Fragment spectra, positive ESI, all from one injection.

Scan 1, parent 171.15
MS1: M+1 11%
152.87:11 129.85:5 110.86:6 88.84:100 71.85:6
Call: Best ion formula, uncertain: C9H19N2O+. This spectrum alone may not be enough to confirm it. It comes off at 1986 s. CE 35.

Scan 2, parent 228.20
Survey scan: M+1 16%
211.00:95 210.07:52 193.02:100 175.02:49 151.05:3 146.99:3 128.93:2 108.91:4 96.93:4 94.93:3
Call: Best ion formula, uncertain: C13H26NO2+. This spectrum alone may not be enough to confirm it. It comes off at 1986 s. CE 35.

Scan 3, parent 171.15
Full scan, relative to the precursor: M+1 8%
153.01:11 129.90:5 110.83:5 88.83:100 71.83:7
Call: Best ion formula, uncertain: C9H19N2O+. This spectrum alone may not be enough to confirm it. It comes off at 1987 s. CE 35.

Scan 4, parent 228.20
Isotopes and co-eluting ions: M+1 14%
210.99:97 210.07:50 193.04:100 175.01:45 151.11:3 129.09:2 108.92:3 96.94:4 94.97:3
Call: Best ion formula, uncertain: C13H26NO2+. This spectrum alone may not be enough to confirm it. It comes off at 1988 s. CE 35.

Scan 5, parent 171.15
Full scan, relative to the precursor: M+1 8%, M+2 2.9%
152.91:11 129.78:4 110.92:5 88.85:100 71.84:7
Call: Best ion formula, uncertain: C9H19N2O+. This spectrum alone may not be enough to confirm it. It comes off at 1989 s. CE 35.

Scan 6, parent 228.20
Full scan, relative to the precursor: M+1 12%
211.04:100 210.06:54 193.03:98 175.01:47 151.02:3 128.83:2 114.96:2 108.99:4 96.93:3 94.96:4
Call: Best ion formula, uncertain: C13H26NO2+. This spectrum alone may not be enough to confirm it. It comes off at 1990 s. CE 35.

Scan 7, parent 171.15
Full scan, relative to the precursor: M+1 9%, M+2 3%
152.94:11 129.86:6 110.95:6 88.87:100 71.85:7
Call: Best ion formula, uncertain: C9H19N2O+. This spectrum alone may not be enough to confirm it. It comes off at 1991 s. CE 35.

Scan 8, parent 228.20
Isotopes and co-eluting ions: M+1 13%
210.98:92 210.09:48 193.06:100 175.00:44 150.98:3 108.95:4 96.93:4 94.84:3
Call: Best ion formula, uncertain: C13H26NO2+. This spectrum alone may not be enough to confirm it. It comes off at 1992 s. CE 35.

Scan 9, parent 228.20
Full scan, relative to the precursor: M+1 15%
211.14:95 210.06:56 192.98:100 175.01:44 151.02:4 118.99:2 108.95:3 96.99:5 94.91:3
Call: Best ion formula, uncertain: C13H26NO2+. This spectrum alone may not be enough to confirm it. It comes off at 1995 s. CE 35.

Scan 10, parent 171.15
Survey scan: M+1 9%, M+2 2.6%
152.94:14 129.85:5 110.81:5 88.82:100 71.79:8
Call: Best ion formula, uncertain: C9H19N2O+. This spectrum alone may not be enough to confirm it. It comes off at 1995 s. CE 35.

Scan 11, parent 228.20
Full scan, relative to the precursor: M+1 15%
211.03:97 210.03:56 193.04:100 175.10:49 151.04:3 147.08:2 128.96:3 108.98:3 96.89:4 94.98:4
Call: Best ion formula, uncertain: C13H26NO2+. This spectrum alone may not be enough to confirm it. It comes off at 1997 s. CE 35.

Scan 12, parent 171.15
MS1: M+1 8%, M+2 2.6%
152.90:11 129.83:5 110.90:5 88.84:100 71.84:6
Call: Best ion formula, uncertain: C9H19N2O+. This spectrum alone may not be enough to confirm it. It comes off at 1997 s. CE 35.

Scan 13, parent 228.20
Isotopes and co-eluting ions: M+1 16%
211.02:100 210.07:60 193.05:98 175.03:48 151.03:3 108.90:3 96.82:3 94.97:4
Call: Best ion formula, uncertain: C13H26NO2+. This spectrum alone may not be enough to confirm it. It comes off at 1998 s. CE 35.

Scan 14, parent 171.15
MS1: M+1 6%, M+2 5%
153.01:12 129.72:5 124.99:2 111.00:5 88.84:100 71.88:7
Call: Best ion formula, uncertain: C9H19N2O+. This spectrum alone may not be enough to confirm it. It comes off at 1999 s. CE 35.

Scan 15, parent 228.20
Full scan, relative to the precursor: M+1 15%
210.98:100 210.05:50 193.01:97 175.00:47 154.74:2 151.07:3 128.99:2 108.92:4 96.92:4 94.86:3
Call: Best ion formula, uncertain: C13H26NO2+. This spectrum alone may not be enough to confirm it. It comes off at 2000 s. CE 35.

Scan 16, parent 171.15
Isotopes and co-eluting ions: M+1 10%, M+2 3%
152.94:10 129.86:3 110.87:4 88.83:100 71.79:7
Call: Best ion formula, uncertain: C9H19N2O+. This spectrum alone may not be enough to confirm it. It comes off at 2001 s. CE 35.

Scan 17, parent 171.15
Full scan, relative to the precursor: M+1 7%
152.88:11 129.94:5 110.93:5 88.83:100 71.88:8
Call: Best ion formula, uncertain: C9H19N2O+. This spectrum alone may not be enough to confirm it. It comes off at 2002 s. CE 35.

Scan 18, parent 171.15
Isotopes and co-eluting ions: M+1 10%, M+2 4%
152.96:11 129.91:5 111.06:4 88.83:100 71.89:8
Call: Best ion formula, uncertain: C9H19N2O+. This spectrum alone may not be enough to confirm it. It comes off at 2004 s. CE 35.

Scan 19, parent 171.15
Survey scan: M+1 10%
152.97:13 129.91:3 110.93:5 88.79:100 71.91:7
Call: Best ion formula, uncertain: C9H19N2O+. This spectrum alone may not be enough to confirm it. It comes off at 2006 s. CE 35.

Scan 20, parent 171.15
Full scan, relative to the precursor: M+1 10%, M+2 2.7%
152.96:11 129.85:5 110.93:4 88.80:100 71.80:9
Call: Best ion formula, uncertain: C9H19N2O+. This spectrum alone may not be enough to confirm it. It comes off at 2008 s. CE 35.

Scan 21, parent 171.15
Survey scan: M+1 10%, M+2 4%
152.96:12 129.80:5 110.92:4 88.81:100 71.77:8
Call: Best ion formula, uncertain: C9H19N2O+. This spectrum alone may not be enough to confirm it. It comes off at 2010 s. CE 35.

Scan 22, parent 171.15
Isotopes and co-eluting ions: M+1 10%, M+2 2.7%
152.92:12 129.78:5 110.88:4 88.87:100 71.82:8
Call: Best ion formula, uncertain: C9H19N2O+. This spectrum alone may not be enough to confirm it. It comes off at 2012 s. CE 35.

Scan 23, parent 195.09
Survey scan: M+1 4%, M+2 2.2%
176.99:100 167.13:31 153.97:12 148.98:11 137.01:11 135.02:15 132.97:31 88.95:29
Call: Best ion formula, uncertain: C8H11N4O2+. This spectrum alone may not be enough to confirm it. It comes off at 2012 s. CE 35.

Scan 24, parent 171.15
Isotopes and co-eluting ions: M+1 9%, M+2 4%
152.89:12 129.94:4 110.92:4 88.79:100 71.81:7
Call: Best ion formula, uncertain: C9H19N2O+. This spectrum alone may not be enough to confirm it. It comes off at 2014 s. CE 35.

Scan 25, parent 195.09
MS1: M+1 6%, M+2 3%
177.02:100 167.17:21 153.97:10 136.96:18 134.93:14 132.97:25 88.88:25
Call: Best ion formula, uncertain: C8H11N4O2+. This spectrum alone may not be enough to confirm it. It comes off at 2014 s. CE 35.

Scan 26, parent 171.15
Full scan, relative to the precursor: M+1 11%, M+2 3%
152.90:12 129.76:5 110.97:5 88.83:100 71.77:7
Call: Best ion formula, uncertain: C9H19N2O+. This spectrum alone may not be enough to confirm it. It comes off at 2016 s. CE 35.

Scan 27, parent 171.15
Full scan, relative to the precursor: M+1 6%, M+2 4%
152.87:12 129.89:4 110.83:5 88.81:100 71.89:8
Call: Best ion formula, uncertain: C9H19N2O+. This spectrum alone may not be enough to confirm it. It comes off at 2018 s. CE 35.

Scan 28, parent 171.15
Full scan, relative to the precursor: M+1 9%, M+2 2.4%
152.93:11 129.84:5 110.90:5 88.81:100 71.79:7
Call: Best ion formula, uncertain: C9H19N2O+. This spectrum alone may not be enough to confirm it. It comes off at 2019 s. CE 35.

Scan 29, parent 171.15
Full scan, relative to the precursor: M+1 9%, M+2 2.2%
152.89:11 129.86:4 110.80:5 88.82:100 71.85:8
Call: Best ion formula, uncertain: C9H19N2O+. This spectrum alone may not be enough to confirm it. It comes off at 2021 s. CE 35.

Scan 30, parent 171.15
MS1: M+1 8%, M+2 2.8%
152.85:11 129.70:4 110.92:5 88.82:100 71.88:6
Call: Best ion formula, uncertain: C9H19N2O+. This spectrum alone may not be enough to confirm it. It comes off at 2023 s. CE 35.

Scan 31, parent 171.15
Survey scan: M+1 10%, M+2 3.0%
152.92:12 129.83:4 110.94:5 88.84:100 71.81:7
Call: Best ion formula, uncertain: C9H19N2O+. This spectrum alone may not be enough to confirm it. It comes off at 2025 s. CE 35.

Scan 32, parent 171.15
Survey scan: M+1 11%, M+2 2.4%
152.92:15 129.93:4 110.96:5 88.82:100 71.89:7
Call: Best ion formula, uncertain: C9H19N2O+. This spectrum alone may not be enough to confirm it. It comes off at 2027 s. CE 35.

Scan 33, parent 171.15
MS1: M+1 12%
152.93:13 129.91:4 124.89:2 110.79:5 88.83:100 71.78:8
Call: Best ion formula, uncertain: C9H19N2O+. This spectrum alone may not be enough to confirm it. It comes off at 2029 s. CE 35.

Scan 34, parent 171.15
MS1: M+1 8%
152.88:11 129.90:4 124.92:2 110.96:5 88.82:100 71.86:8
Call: Best ion formula, uncertain: C9H19N2O+. This spectrum alone may not be enough to confirm it. It comes off at 2031 s. CE 35.

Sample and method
Species named by the depositors: Solanum lycopersicum
Acquired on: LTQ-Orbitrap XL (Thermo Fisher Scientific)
Sample metadata: dev stage: stage 2 fruit; isolate: KTP001; tissue: fruit; organism: Solanum lycopersicum
Dataset: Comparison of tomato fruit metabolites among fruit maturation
